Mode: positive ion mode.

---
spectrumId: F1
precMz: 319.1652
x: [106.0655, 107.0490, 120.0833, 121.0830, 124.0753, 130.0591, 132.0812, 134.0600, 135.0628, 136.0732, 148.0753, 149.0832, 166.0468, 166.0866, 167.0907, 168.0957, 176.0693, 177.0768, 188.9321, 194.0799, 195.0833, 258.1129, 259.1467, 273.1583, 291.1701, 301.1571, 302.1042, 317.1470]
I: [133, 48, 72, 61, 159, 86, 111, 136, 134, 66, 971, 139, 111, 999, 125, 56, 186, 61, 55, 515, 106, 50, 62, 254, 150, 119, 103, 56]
Ion C17H23N2O4+, likely [M+H]+ of C17H22N2O4; structure open. Retention 2.8 min.
Assigned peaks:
  106.0655 = C7H8N+
  107.0490 = C7H7O+
  124.0753 = C7H10NO+
  132.0812 = C9H10N+
  134.0600 = C8H8NO+
  148.0753 = C9H10NO+
  166.0866 = C9H12NO2+
  176.0693 = C10H10NO2+
  194.0799 = C10H12NO3+
  258.1129 = C15H16NO3+ (loss of C2H7NO)
  273.1583 = C16H21N2O2+ (loss of CH2O2)
  291.1701 = C16H23N2O3+ (loss of CO)

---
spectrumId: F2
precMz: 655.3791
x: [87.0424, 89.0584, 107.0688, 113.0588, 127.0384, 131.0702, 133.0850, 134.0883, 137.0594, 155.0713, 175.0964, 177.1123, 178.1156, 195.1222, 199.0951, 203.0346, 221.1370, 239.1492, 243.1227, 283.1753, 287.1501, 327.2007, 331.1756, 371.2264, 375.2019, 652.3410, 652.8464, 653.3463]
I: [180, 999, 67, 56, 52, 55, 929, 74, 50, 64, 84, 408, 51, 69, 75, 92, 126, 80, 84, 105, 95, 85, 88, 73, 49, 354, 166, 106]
Low-mass fragments fit 107.0688 C4H11O3+, 89.0584 C4H9O2+, 87.0424 C4H7O2+. Commonly read as 89.0584 (polyethylene glycol unit), though other structures fit. Retention 2.8 min.

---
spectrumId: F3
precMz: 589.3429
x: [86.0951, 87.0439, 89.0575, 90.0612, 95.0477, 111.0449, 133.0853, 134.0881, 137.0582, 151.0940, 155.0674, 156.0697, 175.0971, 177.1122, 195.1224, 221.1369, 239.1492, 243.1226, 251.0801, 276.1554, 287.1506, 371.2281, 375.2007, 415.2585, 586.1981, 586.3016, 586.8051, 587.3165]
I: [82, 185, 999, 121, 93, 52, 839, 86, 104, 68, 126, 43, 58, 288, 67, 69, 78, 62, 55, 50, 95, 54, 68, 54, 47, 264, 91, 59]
Low-mass fragments fit 87.0439 C4H7O2+, 86.0951 C5H12N+. Retention 2.7 min.

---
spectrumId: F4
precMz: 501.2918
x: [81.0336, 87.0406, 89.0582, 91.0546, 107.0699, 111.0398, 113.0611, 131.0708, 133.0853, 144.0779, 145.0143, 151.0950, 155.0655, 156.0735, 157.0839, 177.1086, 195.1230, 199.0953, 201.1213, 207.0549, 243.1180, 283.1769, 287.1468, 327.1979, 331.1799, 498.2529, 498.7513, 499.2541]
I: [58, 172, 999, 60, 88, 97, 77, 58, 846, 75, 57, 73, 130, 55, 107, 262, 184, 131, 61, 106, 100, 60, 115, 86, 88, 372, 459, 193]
Tentative composition C22H45O12+. This scan alone may not settle the call. Retention 2.6 min.
Assigned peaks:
  81.0336 = C5H5O+
  89.0582 = C4H9O2+
  91.0546 = C7H7+
  107.0699 = C4H11O3+
  131.0708 = C6H11O3+
  133.0853 = C6H13O3+
  151.0950 = C6H15O4+
  157.0839 = C8H13O3+
  195.1230 = C8H19O5+
  199.0953 = C10H15O4+
  327.1979 = C14H31O8+

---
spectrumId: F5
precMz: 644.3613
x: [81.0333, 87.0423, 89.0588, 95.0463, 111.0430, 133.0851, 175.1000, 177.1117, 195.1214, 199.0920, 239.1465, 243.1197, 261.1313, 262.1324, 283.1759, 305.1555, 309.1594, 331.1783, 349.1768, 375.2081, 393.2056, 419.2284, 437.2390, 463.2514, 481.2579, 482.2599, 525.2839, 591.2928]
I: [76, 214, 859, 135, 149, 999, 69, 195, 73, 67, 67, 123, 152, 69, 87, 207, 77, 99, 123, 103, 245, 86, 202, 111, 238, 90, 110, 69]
Low-mass fragments fit 89.0588 C4H9O2+, 87.0423 C4H7O2+. Commonly read as 89.0588 (polyethylene glycol unit), though other structures fit. Retention 2.7 min.

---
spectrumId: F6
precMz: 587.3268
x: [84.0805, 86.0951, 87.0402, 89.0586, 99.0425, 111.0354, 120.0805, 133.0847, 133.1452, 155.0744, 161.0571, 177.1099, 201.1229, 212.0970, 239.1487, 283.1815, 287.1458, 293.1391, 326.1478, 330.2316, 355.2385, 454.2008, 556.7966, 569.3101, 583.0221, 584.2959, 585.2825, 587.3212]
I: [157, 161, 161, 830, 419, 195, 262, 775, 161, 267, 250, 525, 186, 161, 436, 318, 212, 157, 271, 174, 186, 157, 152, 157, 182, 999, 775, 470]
Low-mass fragments fit 133.1452 C5H17N4+, 120.0805 C8H10N+, 89.0586 C4H9O2+, 86.0951 C5H12N+, 84.0805 C5H10N+. Commonly read as 120.0805 (phenylalanine immonium), 89.0586 (polyethylene glycol unit), 86.0951 (leucine or isoleucine immonium), though other structures fit. Retention 2.6 min.

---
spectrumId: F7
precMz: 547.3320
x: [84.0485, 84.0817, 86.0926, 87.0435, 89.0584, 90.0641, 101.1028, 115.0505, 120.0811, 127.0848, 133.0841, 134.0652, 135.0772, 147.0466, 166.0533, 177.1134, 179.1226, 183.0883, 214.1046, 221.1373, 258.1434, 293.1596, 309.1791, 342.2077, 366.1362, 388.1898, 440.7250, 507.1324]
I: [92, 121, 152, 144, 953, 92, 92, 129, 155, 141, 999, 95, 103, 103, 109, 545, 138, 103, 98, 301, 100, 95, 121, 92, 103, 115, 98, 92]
Low-mass fragments fit 120.0811 C8H10N+, 89.0584 C4H9O2+, 87.0435 C4H7O2+, 84.0817 C5H10N+. Commonly read as 120.0811 (phenylalanine immonium), 89.0584 (polyethylene glycol unit), though other structures fit. Retention 2.6 min.

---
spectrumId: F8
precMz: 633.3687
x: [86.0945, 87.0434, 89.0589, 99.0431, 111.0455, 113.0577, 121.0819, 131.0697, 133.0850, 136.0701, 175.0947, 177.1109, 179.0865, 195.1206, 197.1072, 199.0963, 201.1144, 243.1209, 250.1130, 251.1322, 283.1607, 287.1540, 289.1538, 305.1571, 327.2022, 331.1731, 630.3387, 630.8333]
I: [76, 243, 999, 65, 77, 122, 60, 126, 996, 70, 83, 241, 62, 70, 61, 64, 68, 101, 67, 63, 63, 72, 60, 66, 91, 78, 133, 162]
Low-mass fragments fit 89.0589 C4H9O2+, 87.0434 C4H7O2+. Commonly read as 89.0589 (polyethylene glycol unit), though other structures fit. Retention 2.8 min.

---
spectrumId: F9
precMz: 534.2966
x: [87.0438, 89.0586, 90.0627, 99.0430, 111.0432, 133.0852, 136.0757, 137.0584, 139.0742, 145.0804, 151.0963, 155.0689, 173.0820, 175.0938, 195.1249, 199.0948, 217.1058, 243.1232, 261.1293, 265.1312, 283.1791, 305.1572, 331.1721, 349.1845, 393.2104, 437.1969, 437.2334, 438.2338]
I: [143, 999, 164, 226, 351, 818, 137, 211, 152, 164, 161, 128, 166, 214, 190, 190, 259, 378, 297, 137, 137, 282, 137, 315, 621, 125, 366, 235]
Low-mass fragments fit 136.0757 C8H10NO+, 89.0586 C4H9O2+, 87.0438 C4H7O2+. Commonly read as 89.0586 (polyethylene glycol unit), though other structures fit. Retention 2.7 min.

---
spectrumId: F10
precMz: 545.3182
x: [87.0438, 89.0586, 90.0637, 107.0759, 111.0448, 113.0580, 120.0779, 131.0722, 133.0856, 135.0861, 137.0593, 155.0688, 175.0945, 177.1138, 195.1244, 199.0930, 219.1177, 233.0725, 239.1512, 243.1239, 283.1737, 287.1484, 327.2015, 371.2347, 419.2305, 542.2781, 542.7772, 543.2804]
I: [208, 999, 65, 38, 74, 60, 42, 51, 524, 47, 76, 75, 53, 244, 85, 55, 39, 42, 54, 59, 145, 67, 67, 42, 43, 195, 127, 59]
Ion formula C24H49O13+; adduct and structure open. This scan alone may not settle the call. Retention 2.7 min.
Possible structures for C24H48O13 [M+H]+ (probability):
  O=CCOCCOCCOCCOCCOCCOCCOCCOCCOCCOCCOCCO, p=0.16
  something else, p=0.84
Assigned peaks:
  87.0438 = C4H7O2+
  89.0586 = C4H9O2+
  113.0580 = C6H9O2+
  133.0856 = C6H13O3+
  137.0593 = C8H9O2+
  155.0688 = C8H11O3+
  175.0945 = C8H15O4+
  283.1737 = C12H27O7+
  287.1484 = C14H23O6+
  327.2015 = C14H31O8+

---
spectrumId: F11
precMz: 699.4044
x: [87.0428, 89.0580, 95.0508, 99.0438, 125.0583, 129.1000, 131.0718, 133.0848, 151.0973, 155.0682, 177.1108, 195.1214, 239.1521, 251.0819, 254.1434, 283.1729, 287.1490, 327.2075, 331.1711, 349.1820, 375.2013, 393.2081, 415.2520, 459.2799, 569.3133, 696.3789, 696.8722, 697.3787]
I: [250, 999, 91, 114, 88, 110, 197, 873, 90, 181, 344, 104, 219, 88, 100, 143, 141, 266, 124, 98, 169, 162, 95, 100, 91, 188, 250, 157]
Tentative composition C36H55N6O8+. Another ion of the same compound would help confirm this. Retention 2.8 min.
Assigned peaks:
  87.0428 = C4H7O2+
  99.0438 = C5H7O2+
  125.0583 = C7H9O2+
  151.0973 = C7H11N4+
  239.1521 = C16H19N2+
  254.1434 = C7H20N5O5+
  569.3133 = C34H41N4O4+

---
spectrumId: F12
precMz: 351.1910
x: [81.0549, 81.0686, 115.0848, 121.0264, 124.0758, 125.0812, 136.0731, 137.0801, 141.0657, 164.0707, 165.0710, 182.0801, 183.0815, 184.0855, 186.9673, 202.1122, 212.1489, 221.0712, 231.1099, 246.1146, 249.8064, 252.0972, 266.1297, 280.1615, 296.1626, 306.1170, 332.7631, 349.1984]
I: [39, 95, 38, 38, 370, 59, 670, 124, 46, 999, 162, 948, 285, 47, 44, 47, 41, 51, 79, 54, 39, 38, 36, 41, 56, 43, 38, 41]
Ion C18H27N2O5+, likely [M+H]+ of C18H26N2O5; structure open. This scan alone may not settle the call. Retention 2.8 min.
Assigned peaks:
  81.0686 = C6H9+
  124.0758 = C7H10NO+
  137.0801 = C5H13O4+
  141.0657 = C6H9N2O2+
  164.0707 = C9H10NO2+
  182.0801 = C9H12NO3+
  231.1099 = C13H15N2O2+

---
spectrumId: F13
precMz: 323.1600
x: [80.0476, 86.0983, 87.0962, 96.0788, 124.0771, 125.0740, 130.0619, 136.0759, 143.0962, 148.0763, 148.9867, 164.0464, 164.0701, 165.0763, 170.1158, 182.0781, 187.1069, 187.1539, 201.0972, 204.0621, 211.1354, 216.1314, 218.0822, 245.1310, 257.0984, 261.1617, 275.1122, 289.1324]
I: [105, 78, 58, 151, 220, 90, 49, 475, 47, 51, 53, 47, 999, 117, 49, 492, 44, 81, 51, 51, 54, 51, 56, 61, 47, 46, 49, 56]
Ion C16H23N2O5+, likely [M+H]+ of C16H22N2O5; structure open. Retention 2.6 min.
Assigned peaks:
  96.0788 = C6H10N+
  136.0759 = C8H10NO+
  164.0701 = C9H10NO2+
  170.1158 = C9H16NO2+
  187.1069 = C8H15N2O3+

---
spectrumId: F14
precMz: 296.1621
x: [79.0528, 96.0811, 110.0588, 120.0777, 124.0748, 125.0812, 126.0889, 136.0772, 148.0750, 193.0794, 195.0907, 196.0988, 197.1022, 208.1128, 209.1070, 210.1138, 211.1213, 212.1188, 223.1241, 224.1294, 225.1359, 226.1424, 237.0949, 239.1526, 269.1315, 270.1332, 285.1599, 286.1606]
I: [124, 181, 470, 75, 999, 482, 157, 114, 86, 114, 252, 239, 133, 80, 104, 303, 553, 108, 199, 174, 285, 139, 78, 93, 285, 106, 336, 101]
Low-mass fragments fit 96.0811 C6H10N+. Retention 2.9 min.

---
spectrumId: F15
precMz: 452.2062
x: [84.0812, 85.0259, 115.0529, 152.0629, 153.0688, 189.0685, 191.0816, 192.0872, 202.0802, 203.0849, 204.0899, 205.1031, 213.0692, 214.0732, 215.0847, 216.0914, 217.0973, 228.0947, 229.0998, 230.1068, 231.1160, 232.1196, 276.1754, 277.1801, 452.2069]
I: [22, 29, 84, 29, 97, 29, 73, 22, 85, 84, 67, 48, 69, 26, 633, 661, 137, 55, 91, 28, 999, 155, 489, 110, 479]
[M+H]+ of C26H29NO6; best candidate, uncertain: C[N+](C)(CCC=C1c2ccccc2C=Cc2ccccc21)C1OC(C(=O)[O-])C(O)C(O)C1O. Retention 2.9 min.
Possible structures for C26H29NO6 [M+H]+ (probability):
  C[N+](C)(CCC=C1c2ccccc2C=Cc2ccccc21)C1OC(C(=O)[O-])C(O)C(O)C1O, p=0.60
  something else, p=0.40
Assigned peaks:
  115.0529 = C9H7+
  153.0688 = C12H9+
  203.0849 = C16H11+
  213.0692 = C17H9+
  215.0847 = C17H11+
  229.0998 = C18H13+
  231.1160 = C18H15+
  276.1754 = C20H22N+
  452.2069 = C26H30NO6+ precursor

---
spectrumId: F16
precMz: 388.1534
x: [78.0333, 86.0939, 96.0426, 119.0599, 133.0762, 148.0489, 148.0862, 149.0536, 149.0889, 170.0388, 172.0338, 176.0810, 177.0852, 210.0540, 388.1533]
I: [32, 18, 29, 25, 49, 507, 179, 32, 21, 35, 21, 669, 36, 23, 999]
[M+H]+ of C19H22ClN5O2; best candidate, uncertain: 4'-hydroxytrazodone, O=c1n(CCCN2CCN(c3ccc(O)c(Cl)c3)CC2)nc2ccccn12. Retention 2.5 min.
Possible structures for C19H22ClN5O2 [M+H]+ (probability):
  4'-hydroxytrazodone, O=c1n(CCCN2CCN(c3ccc(O)c(Cl)c3)CC2)nc2ccccn12, p=0.61
  O=c1n(CCC[N+]2([O-])CCN(c3cccc(Cl)c3)CC2)nc2ccccn12, p=0.04
  something else, p=0.35
Assigned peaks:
  78.0333 = C5H4N+
  148.0489 = C7H6N3O+
  148.0862 = C8H10N3+
  176.0810 = C9H10N3O+
  388.1533 = C19H23ClN5O2+ precursor

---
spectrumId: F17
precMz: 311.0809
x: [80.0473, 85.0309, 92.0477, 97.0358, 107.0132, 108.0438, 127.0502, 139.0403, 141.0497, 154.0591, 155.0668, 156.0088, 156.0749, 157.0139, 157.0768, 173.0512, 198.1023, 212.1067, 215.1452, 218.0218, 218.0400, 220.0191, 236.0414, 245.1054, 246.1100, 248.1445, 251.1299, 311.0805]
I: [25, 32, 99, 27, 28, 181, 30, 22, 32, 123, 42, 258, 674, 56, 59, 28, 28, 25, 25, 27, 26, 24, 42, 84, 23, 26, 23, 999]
Likely Sulfadimethoxine, COc1cc(NS(=O)(=O)c2ccc(N)cc2)nc(OC)n1 (C12H14N4O4S, [M+H]+). Class: Benzene and substituted derivatives. Retention 2.9 min.
Possible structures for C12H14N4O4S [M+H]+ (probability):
  Sulfadimethoxine, COc1cc(NS(=O)(=O)c2ccc(N)cc2)nc(OC)n1, p=0.75
  sulphamoprine, COc1cc(OC)nc(NS(=O)(=O)c2ccc(N)cc2)n1, p=0.09
  Sulfadoxine, COc1ncnc(NS(=O)(=O)c2ccc(N)cc2)c1OC, p=0.05
  something else, p=0.11
Assigned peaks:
  92.0477 = C6H6N+
  108.0438 = C6H6NO+
  127.0502 = C5H7N2O2+
  154.0591 = C6H8N3O2+
  156.0749 = C6H10N3O2+
  311.0805 = C12H15N4O4S+ precursor

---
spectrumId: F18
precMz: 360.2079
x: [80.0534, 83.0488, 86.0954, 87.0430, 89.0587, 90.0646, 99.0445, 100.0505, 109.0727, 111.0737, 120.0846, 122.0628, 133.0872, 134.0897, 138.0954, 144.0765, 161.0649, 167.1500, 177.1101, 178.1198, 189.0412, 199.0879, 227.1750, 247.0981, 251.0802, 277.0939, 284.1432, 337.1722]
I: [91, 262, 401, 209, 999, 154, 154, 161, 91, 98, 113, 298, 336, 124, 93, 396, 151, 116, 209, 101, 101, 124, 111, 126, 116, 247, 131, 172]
Low-mass fragments fit 99.0445 C5H7O2+, 89.0587 C4H9O2+, 87.0430 C4H7O2+, 86.0954 C5H12N+. Commonly read as 89.0587 (polyethylene glycol unit), 86.0954 (leucine or isoleucine immonium), though other structures fit. Retention 2.6 min.

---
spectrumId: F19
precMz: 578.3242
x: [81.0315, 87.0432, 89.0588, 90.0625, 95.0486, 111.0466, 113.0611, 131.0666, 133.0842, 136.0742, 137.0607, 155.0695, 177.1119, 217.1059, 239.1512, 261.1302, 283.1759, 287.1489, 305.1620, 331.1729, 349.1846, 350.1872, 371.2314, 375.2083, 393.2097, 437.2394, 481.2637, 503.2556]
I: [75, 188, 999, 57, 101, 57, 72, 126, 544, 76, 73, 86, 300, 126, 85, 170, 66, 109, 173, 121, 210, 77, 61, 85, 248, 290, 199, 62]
Low-mass fragments fit 89.0588 C4H9O2+, 87.0432 C4H7O2+. Commonly read as 89.0588 (polyethylene glycol unit), though other structures fit. Retention 2.7 min.

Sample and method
Source: Homo sapiens
Mass spectrometer: maXis
Study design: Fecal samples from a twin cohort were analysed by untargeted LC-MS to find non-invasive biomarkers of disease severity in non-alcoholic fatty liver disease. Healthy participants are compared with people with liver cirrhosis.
Method: reverse phase C18, ESI positive, maXis II
Material: feces
Clinical group: healthy
Extract: methanol-water (1:1)
Dataset: twin study
